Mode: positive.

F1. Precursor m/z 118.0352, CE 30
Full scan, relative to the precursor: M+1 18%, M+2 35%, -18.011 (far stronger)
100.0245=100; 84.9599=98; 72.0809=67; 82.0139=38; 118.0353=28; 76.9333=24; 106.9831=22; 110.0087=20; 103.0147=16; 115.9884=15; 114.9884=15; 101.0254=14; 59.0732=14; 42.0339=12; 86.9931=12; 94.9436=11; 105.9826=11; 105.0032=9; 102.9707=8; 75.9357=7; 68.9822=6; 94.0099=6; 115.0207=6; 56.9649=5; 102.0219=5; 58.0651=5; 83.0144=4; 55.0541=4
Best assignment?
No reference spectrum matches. No confident formula. Mass differences fit H2O to 100.0245, CH5N to 86.9931, 2 H2O to 82.0139. It comes off at 0.7 min.

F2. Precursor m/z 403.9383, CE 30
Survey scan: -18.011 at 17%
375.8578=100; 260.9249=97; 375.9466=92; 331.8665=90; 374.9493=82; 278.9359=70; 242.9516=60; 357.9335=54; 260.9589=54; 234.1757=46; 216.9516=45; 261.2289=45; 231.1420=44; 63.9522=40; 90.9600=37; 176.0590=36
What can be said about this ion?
Reads as inorganic or metal-containing ion. It comes off at 0.7 min.

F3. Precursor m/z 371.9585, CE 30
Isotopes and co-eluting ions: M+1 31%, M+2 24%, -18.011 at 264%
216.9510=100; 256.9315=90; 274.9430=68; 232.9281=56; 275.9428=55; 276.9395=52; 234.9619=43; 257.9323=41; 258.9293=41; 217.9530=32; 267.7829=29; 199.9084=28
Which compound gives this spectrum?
Reads as inorganic or metal-containing ion. It comes off at 0.7 min.

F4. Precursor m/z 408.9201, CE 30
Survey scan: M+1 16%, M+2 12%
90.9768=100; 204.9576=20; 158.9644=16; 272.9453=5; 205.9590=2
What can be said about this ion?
Reads as inorganic or metal-containing ion. It comes off at 0.7 min.

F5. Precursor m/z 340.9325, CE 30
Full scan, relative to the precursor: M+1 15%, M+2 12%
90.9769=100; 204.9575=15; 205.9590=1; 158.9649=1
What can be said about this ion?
Reads as inorganic or metal-containing ion. It comes off at 0.7 min.

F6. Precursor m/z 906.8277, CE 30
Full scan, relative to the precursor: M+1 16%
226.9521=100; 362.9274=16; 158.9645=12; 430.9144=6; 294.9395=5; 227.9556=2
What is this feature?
Likely salt cluster ion: C13H13O26Na14+. It comes off at 0.7 min.

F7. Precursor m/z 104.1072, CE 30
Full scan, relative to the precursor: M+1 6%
104.1072=100 <C5H14NO+ (precursor)>; 60.0810=5 <C3H10N+ (C2H4O lost)>; 45.0336=1 <C2H5O+ (C3H9N lost)>
Which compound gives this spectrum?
The ion is C5H14NO+. Class: Organonitrogen compounds. This scan alone may not settle the call. It comes off at 0.8 min.

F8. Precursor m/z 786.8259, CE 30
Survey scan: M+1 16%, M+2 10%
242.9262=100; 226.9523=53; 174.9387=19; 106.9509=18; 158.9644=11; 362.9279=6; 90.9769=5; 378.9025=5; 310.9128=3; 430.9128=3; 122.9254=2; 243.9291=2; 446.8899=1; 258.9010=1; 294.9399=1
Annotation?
Likely salt cluster ion: C11H7O18F6Na9K+. It comes off at 0.8 min.

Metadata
MS platform: Thermo Orbitrap Exploris 120
Group: thermophile
Material: sterilized milk culture
Treatment: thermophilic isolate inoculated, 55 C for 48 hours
Strain: isolate DR1
Method: positive ion mode
Run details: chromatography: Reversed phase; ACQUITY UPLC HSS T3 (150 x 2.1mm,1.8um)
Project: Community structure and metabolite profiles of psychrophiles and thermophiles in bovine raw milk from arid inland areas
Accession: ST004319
